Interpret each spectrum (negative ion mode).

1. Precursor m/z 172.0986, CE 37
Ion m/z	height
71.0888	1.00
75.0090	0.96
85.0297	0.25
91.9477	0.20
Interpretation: Ion C8H14NO3-, likely [M-H]- of C8H15NO3; structure open. Estimated probability 0.78. Elutes at 10.5 min.
Peak assignments: 75.0090 C2H3O3- (C6H11N lost); 85.0297 C4H5O2- (C4H9NO lost)

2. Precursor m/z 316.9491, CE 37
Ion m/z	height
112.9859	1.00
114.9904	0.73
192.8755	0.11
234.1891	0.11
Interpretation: Reads as salt cluster ion (C5HO6F6Na2-). This scan alone may not settle the call. Estimated probability 0.93. Elutes at 3.6 min.

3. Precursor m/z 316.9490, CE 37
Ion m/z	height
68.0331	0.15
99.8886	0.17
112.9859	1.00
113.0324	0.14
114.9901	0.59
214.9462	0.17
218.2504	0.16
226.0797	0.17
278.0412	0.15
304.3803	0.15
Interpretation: Reads as salt cluster ion (C5HO6F6Na2-). This scan alone may not settle the call. Estimated probability 0.93. Elutes at 2.3 min.

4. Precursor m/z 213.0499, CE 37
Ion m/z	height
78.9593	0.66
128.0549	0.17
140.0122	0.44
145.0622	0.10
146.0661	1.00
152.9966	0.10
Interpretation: The ion is C6H10N2NaO5-. Another ion of the same compound would help confirm this. Much of the strong signal is not assigned to this ion. Elutes at 9.1 min.

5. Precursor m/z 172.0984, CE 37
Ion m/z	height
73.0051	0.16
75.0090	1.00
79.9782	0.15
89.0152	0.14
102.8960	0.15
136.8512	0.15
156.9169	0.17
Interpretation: Ion C8H14NO3-, likely [M-H]- of C8H15NO3; structure open. Estimated probability 0.82. Elutes at 13.1 min.
Peak assignments: 75.0090 C2H3O3- (C6H11N lost)

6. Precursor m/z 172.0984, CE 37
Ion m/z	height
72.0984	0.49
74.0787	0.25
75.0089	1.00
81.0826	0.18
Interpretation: Ion C8H14NO3-, likely [M-H]- of C8H15NO3; structure open. Estimated probability 0.88. Elutes at 11.4 min.
Peak assignments: 75.0089 C2H3O3- (C6H11N lost)

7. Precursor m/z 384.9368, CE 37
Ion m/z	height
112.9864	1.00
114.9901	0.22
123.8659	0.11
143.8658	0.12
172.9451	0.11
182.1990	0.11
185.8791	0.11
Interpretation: Reads as inorganic or metal-containing ion. Estimated probability 0.65. Elutes at 3.4 min.

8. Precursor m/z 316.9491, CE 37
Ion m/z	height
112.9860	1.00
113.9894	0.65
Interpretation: Reads as inorganic or metal-containing ion. Estimated probability 0.80. Elutes at 6.3 min.

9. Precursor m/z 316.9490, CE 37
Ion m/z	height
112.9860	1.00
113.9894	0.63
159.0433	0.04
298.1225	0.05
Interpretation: Reads as inorganic or metal-containing ion. This scan alone may not settle the call. Estimated probability 0.78. Elutes at 7.7 min.

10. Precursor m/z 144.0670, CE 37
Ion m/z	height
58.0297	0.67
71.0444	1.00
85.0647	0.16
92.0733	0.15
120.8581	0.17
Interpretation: Ion C6H10NO3-, likely [M-H]- of C6H11NO3; structure open. Much of the strong signal is not assigned to this ion. Elutes at 11.1 min.

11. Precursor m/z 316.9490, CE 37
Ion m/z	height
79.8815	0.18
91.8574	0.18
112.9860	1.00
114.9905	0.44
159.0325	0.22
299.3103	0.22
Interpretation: Reads as salt cluster ion (C5HO6F6Na2-). This scan alone may not settle the call. Estimated probability 0.93. Elutes at 4.0 min.

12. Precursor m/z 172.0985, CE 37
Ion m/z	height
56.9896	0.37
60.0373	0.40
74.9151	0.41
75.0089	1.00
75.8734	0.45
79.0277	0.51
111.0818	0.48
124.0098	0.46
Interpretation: Ion formula probably C8H14NO3-. Much of the strong signal is not assigned to this ion. Elutes at 11.8 min.

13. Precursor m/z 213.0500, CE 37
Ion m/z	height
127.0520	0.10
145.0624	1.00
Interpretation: [M-H+HCOONa]- of C5H10N2O3; best candidate, uncertain: Glutamine, NC(=O)CCC(N)C(=O)O. Another ion of the same compound would help confirm this. Estimated probability 0.61. Elutes at 9.8 min.
Peak assignments: 127.0520 C5H7N2O2- (CH3NaO3 lost); 145.0624 C5H9N2O3- (CHNaO2 lost)

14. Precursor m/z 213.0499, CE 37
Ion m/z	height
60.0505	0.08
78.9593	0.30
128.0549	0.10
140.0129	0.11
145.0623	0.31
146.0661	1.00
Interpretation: The ion is C6H10N2NaO5-. Another ion of the same compound would help confirm this. Much of the strong signal is not assigned to this ion. Elutes at 8.7 min.

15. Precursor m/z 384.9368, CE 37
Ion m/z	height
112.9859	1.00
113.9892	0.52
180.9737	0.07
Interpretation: Reads as inorganic or metal-containing ion. Estimated probability 0.80. Elutes at 6.3 min.

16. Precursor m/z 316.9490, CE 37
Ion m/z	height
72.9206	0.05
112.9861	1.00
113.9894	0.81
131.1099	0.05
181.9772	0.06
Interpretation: Reads as inorganic or metal-containing ion. Estimated probability 0.80. Elutes at 7.2 min.

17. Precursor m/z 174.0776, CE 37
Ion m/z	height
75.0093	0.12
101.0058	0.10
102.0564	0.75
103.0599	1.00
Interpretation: Ion C7H12NO4-, likely [M-H]- of C7H13NO4; structure open. Much of the strong signal is not assigned to this ion. Elutes at 13.0 min.

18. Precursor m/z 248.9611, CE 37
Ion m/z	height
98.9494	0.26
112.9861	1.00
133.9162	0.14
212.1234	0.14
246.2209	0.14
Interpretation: Reads as inorganic or metal-containing ion. Estimated probability 0.65. Elutes at 6.1 min.

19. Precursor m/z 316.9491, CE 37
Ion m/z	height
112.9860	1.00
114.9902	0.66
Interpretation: Reads as inorganic or metal-containing ion. Estimated probability 0.65. Elutes at 6.4 min.

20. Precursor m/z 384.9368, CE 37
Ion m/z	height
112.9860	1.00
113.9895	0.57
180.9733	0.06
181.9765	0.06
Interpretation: Reads as inorganic or metal-containing ion. Estimated probability 0.80. Elutes at 3.4 min.

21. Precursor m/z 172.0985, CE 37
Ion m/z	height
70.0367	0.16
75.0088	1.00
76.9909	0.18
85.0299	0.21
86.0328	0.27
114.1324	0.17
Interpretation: Ion C8H14NO3-, likely [M-H]- of C8H15NO3; structure open. This scan alone may not settle the call. Estimated probability 0.92. Elutes at 12.6 min.
Peak assignments: 75.0088 C2H3O3- (C6H11N lost); 85.0299 C4H5O2- (C4H9NO lost)
Possible structures for C8H15NO3 [M-H]- (probability): CC(C)(C(=O)O)N1CCOCC1 0.47; something else 0.53

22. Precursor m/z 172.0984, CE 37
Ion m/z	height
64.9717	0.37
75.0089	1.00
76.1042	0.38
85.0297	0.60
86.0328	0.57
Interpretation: Ion C8H14NO3-, likely [M-H]- of C8H15NO3; structure open. Estimated probability 0.79. Elutes at 9.6 min.
Peak assignments: 75.0089 C2H3O3- (C6H11N lost); 85.0297 C4H5O2- (C4H9NO lost)

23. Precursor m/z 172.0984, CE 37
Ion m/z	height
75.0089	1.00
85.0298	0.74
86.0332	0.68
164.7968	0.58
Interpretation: Ion C8H14NO3-, likely [M-H]- of C8H15NO3; structure open. Estimated probability 0.83. Elutes at 9.2 min.
Peak assignments: 75.0089 C2H3O3- (C6H11N lost); 85.0298 C4H5O2- (C4H9NO lost)

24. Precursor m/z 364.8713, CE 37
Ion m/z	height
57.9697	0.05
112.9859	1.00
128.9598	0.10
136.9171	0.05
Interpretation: Reads as inorganic or metal-containing ion. Estimated probability 0.65. Elutes at 5.5 min.

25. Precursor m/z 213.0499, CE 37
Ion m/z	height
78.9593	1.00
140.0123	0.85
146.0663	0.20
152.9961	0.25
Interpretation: The ion is C6H10N2NaO5-. Another ion of the same compound would help confirm this. Much of the strong signal is not assigned to this ion. Elutes at 9.6 min.

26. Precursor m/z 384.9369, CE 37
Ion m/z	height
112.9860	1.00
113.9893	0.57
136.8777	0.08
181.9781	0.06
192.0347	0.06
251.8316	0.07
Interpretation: Reads as inorganic or metal-containing ion. Estimated probability 0.80. Elutes at 3.8 min.

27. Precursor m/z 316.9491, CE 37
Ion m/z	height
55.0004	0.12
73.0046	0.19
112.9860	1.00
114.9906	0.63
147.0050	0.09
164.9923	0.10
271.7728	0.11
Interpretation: Reads as inorganic or metal-containing ion. This scan alone may not settle the call. Estimated probability 0.78. Elutes at 2.7 min.

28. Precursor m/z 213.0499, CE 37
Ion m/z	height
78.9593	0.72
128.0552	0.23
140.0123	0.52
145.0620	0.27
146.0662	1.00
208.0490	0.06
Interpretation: The ion is C6H10N2NaO5-. Another ion of the same compound would help confirm this. Much of the strong signal is not assigned to this ion. Elutes at 9.2 min.

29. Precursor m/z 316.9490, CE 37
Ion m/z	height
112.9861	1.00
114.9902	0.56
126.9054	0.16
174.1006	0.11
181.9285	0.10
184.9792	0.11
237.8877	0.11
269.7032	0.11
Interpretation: Reads as inorganic or metal-containing ion. This scan alone may not settle the call. Estimated probability 0.78. Elutes at 3.2 min.

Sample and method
Organism: Mus musculus
MS platform: Thermo Q Exactive Plus Orbitrap
Run details: treatment: 5 mM glutamine resupply after glutamine-free medium; genotype: wild type; material: primary hepatocytes; time: 60 min after glutamine; chromatography: Other; HILICpak VT50 2D column (150 mm x 2.0 mm, 5 µm particle size, Shodex, Japan)
Project: GLS2KO vs WT mouse hepatocytes
